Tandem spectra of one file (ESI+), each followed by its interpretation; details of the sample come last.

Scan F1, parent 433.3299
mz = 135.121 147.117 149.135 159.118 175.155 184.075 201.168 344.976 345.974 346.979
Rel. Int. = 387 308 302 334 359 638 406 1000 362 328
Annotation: Small ions: 147.117 C11H15+. No confident formula. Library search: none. RT 338 s.

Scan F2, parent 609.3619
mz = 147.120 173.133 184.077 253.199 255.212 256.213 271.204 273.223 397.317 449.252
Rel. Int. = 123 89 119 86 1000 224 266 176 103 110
assignment = - [C13H17+] - - [C19H27+] - - [C19H29O+] - [C25H37O7+ loss of C8H16O3]
Annotation: C33H53O10+; most likely C33H52O10 as [M+H]+. No structure assigned. This ion alone may not settle the call. RT 327 s.

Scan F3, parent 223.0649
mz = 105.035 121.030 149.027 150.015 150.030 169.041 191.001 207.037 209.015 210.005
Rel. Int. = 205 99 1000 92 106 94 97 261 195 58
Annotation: Ion formula probably C15H12P+. Possibly formed in the source. Some main peaks are unassigned, so the spectrum may be mixed. RT 342 s.

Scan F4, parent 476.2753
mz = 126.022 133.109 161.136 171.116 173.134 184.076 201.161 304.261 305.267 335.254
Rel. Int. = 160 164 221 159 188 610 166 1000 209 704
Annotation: Ion formula probably C23H43NO7P+. RT 329 s.

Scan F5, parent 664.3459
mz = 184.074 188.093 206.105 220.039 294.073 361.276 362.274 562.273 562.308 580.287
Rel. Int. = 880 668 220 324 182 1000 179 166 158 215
assignment = [C5H15NO4P+] [C8H14NO4+] - - [C10H17NO7P+] [C23H37O3+] - [C30H43O8P+•] - [C26H47NO11P+ loss of C5H8O]
Annotation: C31H55NO12P+; most likely C31H54NO12P as [M+H]+. No structure assigned. A better scan would help confirm this. RT 339 s.
Structure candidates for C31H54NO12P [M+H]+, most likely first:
  CCCCCC=CCC=CCC=CCC=CCCCC(=O)OC(CO)COP(=O)(O)OCCNCC1(O)OCC(O)C(O)C1O (in silico), p=0.13
  CCCCCC=CCC=CCC=CCC=CCCCC(=O)OCC(O)COP(=O)(O)OCCNCC1(O)OCC(O)C(O)C1O (in silico), p=0.04
  none of these, p=0.83

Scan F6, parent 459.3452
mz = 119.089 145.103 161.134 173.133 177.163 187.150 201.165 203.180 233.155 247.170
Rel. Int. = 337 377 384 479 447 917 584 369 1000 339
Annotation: Ion formula probably C29H47O4+. Possibly formed in the source. Some main peaks are unassigned, so the spectrum may be mixed. RT 336 s.

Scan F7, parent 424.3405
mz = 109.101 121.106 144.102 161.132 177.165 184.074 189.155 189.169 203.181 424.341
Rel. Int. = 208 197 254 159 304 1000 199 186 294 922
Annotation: Candidate ion formulas, none certain: C25H46NO4+ (46% of fragment height). Under C25H46NO4+: peaks explained: 177.165 C13H21+, 161.132 C12H17+, 144.102 C7H14NO2+, 109.101 C8H13+. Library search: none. RT 349 s.

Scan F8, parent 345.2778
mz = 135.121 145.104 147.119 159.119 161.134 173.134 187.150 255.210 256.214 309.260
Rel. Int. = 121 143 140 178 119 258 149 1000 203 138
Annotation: The ion is C23H37O2+. A better scan would help confirm this. RT 332 s.

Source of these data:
Source given for the study: animalia
Acquired on: maXis
Preparation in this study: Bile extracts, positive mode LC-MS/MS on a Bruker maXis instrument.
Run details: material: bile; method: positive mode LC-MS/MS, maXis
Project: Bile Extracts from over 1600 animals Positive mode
